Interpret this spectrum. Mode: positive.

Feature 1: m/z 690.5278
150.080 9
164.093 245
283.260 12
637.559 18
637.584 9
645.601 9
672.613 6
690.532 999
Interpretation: Tentative composition C41H72NO7+. This scan alone may not settle the call. Confidence 0.72. It comes off at 11.8 min.
Assigned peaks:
  164.093: C6H14NO4+
  690.532: C41H72NO7+ (precursor)

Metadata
Source given for the study: unidentified soil organisms
Acquired on: TripleTOF 5600
Study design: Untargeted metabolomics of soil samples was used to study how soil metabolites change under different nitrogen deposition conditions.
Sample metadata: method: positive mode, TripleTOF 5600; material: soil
Data set: Nitrogen deposition soil samples
